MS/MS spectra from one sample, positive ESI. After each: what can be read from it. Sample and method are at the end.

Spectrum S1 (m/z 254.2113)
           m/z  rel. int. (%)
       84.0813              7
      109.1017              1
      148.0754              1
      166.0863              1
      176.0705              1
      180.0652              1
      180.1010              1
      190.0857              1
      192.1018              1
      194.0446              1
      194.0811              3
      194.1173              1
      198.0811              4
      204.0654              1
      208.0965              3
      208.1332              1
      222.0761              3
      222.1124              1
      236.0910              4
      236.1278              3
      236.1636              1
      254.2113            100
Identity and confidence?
Tentative composition C15H28NO2+. tR 207 s.

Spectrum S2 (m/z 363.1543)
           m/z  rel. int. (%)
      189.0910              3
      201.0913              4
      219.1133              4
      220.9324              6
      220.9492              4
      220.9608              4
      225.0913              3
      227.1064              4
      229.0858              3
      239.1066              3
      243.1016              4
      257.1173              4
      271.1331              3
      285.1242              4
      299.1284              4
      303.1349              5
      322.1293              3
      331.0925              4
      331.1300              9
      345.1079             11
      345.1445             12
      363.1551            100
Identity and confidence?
Reads as metal adduct ion. (p = 0.62). tR 213 s.

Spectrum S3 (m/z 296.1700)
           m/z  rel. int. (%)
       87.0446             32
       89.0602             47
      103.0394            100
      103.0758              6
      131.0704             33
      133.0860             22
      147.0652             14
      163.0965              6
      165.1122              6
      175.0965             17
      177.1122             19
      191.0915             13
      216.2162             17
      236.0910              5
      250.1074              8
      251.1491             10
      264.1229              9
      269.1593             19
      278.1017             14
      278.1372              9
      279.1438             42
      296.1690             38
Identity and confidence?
[M+NH4]+ of C12H22O7; best candidate, uncertain: 1,4,7,10,13,16-hexaoxacyclooctadecan-2-one, O=C1COCCOCCOCCOCCOCCO1. (p = 0.65). tR 203 s.
Candidates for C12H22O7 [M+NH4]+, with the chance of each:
  1,4,7,10,13,16-hexaoxacyclooctadecan-2-one, O=C1COCCOCCOCCOCCOCCO1: 0.65
  not listed: 0.35
Peak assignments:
  87.0446: C4H7O2+
  89.0602: C4H9O2+
  103.0394: C4H7O3+
  103.0758: C5H11O2+
  131.0704: C6H11O3+
  133.0860: C6H13O3+
  147.0652: C6H11O4+
  163.0965: C7H15O4+
  165.1122: C7H17O4+
  175.0965: C8H15O4+
  177.1122: C8H17O4+
  191.0915: C8H15O5+
  251.1491: C11H23O6+
  269.1593: C11H25O7+
  279.1438: C12H23O7+
  296.1690: precursor

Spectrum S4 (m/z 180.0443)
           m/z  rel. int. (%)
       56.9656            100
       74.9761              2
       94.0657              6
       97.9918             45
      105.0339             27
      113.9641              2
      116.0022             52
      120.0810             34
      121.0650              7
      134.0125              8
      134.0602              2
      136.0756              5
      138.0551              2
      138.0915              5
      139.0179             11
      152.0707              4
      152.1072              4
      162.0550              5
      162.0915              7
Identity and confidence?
Likely calcium adduct ion: CaC6H10N3O+. (p = 0.53). tR 216 s.

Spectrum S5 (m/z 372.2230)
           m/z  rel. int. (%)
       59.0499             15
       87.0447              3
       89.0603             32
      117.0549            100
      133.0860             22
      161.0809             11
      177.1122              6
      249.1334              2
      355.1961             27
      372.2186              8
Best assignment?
Likely COC(=O)COCCOCCOCCOCCOCCOCCO (C15H30O9, [M+NH4]+). Class: Carboxylic acids and derivatives. (p = 0.73). tR 220 s.
Candidates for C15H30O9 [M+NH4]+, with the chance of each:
  COC(=O)COCCOCCOCCOCCOCCOCCO: 0.73
  O=C(O)CCOCCOCCOCCOCCOCCOCCO: 0.05
  not listed: 0.22
Peak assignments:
  59.0499: C3H7O+
  89.0603: C4H9O2+ (piece *CCOCCO)
  117.0549: C5H9O3+
  133.0860: C6H13O3+ (piece *CCOCCOCCO)
  161.0809: C7H13O4+
  177.1122: C8H17O4+ (piece *CCOCCOCCOCCO)
  355.1961: C15H31O9+

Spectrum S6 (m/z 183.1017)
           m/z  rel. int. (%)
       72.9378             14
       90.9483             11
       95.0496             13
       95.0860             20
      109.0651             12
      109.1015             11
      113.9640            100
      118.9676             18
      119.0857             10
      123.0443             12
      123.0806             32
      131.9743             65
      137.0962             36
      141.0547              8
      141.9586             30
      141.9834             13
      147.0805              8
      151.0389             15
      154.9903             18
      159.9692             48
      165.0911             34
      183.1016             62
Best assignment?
Ion C10H15O3+, likely [M+H]+ of C10H14O3; structure open. Much of the strong signal is not assigned to this ion. tR 219 s.

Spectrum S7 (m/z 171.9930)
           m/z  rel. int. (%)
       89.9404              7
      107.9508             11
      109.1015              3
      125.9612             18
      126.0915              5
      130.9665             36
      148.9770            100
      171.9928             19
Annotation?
Reads as inorganic or metal-containing ion. (p = 0.80). tR 218 s.

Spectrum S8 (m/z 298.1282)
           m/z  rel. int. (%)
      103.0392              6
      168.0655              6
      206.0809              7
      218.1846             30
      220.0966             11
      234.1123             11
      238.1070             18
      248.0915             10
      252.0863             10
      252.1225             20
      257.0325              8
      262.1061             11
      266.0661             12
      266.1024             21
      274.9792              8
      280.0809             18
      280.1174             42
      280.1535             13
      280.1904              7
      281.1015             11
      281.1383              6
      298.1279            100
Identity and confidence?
Ion formula C14H20NO6+; adduct and structure open. tR 215 s.

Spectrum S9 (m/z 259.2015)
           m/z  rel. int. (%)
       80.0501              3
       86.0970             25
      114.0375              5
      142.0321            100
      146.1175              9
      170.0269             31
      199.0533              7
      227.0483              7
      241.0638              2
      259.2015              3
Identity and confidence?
Ion C13H27N2O3+, likely [M+H]+ of C13H26N2O3; structure open. Much of the strong signal is not assigned to this ion. tR 203 s.

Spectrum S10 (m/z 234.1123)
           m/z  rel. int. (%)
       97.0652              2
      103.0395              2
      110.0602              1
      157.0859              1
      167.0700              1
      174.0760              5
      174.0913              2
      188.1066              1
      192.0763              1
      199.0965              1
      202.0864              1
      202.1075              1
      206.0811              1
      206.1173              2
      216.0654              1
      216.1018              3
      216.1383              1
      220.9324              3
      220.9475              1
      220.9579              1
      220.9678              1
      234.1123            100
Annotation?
Tentative composition C13H16NO3+. (p = 0.75). tR 204 s.
Peak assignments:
  97.0652: C6H9O+
  103.0395: C4H7O3+
  110.0602: C6H8NO+
  157.0859: C8H13O3+
  167.0700: C9H11O3+
  174.0913: C11H12NO+
  188.1066: C12H14NO+
  202.0864: C12H12NO2+
  206.0811: C11H12NO3+
  206.1173: C12H16NO2+
  216.1018: C13H14NO2+
  234.1123: precursor

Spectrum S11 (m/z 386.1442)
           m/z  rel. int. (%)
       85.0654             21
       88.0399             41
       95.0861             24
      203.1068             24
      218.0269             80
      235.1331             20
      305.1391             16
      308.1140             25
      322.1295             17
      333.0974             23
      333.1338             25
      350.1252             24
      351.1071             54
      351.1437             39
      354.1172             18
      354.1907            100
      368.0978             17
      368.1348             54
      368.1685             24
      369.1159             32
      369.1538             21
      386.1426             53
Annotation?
Tentative composition C17H24NO9+. (p = 0.52). tR 227 s.
Peak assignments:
  85.0654: C5H9O+
  88.0399: C3H6NO2+
  95.0861: C7H11+
  203.1068: C13H15O2+
  235.1331: C14H19O3+
  308.1140: C15H18NO6+
  322.1295: C16H20NO6+
  333.0974: C17H17O7+
  350.1252: C17H20NO7+
  351.1071: C17H19O8+
  368.1348: C17H22NO8+
  386.1426: precursor

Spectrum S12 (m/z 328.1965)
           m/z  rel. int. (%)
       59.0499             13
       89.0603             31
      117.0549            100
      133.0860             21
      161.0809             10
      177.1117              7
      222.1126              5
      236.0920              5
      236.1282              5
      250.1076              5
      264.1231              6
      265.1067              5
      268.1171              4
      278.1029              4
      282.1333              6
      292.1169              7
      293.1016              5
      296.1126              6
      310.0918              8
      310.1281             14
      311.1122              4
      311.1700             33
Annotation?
[M+NH4]+ of C13H26O8; best candidate, uncertain: COC(=O)COCCOCCOCCOCCOCCO. (p = 0.69). tR 206 s.
Candidates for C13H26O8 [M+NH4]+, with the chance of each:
  COC(=O)COCCOCCOCCOCCOCCO: 0.69
  not listed: 0.31
Peak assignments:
  59.0499: C3H7O+
  89.0603: C4H9O2+
  117.0549: C5H9O3+
  133.0860: C6H13O3+
  161.0809: C7H13O4+
  177.1117: C8H17O4+
  311.1700: C13H27O8+

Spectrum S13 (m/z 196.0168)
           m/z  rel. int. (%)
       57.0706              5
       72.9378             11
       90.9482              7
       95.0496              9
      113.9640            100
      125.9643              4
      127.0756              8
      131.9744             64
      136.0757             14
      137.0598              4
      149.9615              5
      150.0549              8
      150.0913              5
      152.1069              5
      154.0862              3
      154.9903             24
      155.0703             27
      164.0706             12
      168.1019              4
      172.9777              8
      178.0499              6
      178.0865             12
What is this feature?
Reads as inorganic or metal-containing ion. (p = 0.80). tR 221 s.

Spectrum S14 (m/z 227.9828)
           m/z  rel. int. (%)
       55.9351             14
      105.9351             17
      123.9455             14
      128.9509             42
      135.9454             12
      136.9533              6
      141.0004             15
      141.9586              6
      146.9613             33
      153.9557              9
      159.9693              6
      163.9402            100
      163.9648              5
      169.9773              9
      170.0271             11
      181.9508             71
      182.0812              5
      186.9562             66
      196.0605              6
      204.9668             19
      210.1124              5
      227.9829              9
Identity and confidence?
Reads as inorganic or metal-containing ion. (p = 0.80). tR 214 s.

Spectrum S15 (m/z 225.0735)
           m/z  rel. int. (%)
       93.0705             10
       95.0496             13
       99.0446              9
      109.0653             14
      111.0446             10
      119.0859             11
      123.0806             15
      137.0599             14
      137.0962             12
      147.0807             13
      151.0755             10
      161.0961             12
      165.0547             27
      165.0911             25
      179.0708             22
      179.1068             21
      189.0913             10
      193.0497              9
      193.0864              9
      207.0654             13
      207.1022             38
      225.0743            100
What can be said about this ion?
Tentative composition C9H14NaO5+. The call may need more than this one scan. tR 221 s.

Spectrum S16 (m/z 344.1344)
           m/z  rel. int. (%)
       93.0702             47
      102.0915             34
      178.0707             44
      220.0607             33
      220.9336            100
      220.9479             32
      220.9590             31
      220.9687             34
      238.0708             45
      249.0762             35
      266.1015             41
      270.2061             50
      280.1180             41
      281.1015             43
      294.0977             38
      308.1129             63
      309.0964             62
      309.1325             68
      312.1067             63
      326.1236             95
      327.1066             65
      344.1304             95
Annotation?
Tentative composition C15H22NO8+. A better scan would help confirm this. tR 210 s.

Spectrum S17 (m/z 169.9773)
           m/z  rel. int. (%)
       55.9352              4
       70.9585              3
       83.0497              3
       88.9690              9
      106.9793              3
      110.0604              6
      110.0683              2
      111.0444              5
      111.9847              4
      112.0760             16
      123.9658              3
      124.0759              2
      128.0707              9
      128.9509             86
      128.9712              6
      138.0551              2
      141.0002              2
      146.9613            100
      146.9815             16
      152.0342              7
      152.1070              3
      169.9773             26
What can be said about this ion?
Reads as inorganic or metal-containing ion. (p = 0.80). tR 209 s.

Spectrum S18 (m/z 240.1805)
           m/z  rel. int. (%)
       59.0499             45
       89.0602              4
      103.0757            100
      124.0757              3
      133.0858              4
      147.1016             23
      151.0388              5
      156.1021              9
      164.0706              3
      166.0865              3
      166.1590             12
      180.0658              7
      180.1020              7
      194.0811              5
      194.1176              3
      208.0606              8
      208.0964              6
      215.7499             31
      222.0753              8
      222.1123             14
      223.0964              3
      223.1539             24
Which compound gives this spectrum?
Likely Tetraglyme, COCCOCCOCCOCCOC (C10H22O5, [M+NH4]+). Class: Organooxygen compounds. (p = 0.88). tR 211 s.
Candidates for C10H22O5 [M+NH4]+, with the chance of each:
  Tetraglyme, COCCOCCOCCOCCOC: 0.88
  not listed: 0.12
Peak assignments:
  59.0499: C3H7O+
  103.0757: C5H11O2+ (piece *CCOCCOC)
  147.1016: C7H15O3+ (piece *CCOCCOCCOC)
  156.1021: C8H14NO2+
  223.1539: C10H23O5+

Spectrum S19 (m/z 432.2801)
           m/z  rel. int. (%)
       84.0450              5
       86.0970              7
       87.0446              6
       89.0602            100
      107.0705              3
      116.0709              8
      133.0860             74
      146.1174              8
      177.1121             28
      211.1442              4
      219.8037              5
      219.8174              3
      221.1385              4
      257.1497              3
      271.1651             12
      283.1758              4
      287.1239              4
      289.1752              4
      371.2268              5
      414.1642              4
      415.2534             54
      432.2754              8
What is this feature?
Likely Nonaethylene glycol, OCCOCCOCCOCCOCCOCCOCCOCCOCCO (C18H38O10, [M+NH4]+). Class: Organooxygen compounds. (p = 0.85). tR 204 s.
Candidates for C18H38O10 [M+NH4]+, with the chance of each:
  Nonaethylene glycol, OCCOCCOCCOCCOCCOCCOCCOCCOCCO: 0.85
  not listed: 0.15
Peak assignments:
  87.0446: C4H7O2+
  89.0602: C4H9O2+ (piece *CCOCCO)
  133.0860: C6H13O3+ (piece *CCOCCOCCO)
  177.1121: C8H17O4+ (piece *CCOCCOCCOCCO)
  221.1385: C10H21O5+ (piece *CCOCCOCCOCCOCCO)
  283.1758: C12H27O7+ (piece *OCCOCCOCCOCCOCCOCCO)
  415.2534: C18H39O10+

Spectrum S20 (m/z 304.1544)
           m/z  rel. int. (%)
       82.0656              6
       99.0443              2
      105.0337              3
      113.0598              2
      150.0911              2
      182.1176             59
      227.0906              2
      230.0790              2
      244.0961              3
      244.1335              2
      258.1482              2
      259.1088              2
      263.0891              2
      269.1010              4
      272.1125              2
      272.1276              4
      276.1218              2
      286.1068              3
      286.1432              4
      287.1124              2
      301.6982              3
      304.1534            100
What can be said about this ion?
Ion C17H22NO4+, likely [M+H]+ of C17H21NO4; structure open. A better scan would help confirm this. (p = 0.73). tR 214 s.
Candidates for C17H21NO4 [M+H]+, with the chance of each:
  Cocaine, COC(=O)C1C(OC(=O)c2ccccc2)CC2CCC1N2C: 0.41
  CCOC(=O)C1C2CCC(CC1OC(=O)c1ccccc1)N2: 0.16
  not listed: 0.43
Peak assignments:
  82.0656: C5H8N+
  105.0337: C7H5O+
  113.0598: C6H9O2+
  182.1176: C10H16NO2+
  304.1534: precursor

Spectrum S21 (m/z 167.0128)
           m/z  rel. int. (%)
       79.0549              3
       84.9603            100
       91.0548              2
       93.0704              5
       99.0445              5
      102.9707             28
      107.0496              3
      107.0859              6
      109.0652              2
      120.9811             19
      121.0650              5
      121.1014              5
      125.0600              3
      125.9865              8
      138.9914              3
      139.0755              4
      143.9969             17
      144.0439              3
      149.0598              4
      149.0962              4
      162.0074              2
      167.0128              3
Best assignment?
Reads as inorganic or metal-containing ion. (p = 0.80). tR 218 s.

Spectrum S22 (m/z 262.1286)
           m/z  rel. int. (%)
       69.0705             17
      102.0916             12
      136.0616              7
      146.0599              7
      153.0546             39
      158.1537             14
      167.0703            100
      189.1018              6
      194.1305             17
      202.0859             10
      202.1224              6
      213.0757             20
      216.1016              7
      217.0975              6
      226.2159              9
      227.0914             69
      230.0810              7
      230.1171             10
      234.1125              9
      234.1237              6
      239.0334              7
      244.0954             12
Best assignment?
Ion C11H20NO6+, likely [M+NH4]+ of C11H16O6; structure open. (p = 0.77). tR 224 s.
Peak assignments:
  69.0705: C5H9+
  153.0546: C8H9O3+
  167.0703: C9H11O3+
  213.0757: C10H13O5+
  227.0914: C11H15O5+
  244.0954: C11H16O6+•

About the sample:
Species named by the depositors: Synechococcus and Environmental
MS platform: Q-Exactive HF
Preparation in this study: DOM extracted on PPL solid phase; LC-MS/MS on Q-Exactive HF in positive mode, data-dependent MS2.
Method: Q-Exactive HF, positive mode, MS2
Project: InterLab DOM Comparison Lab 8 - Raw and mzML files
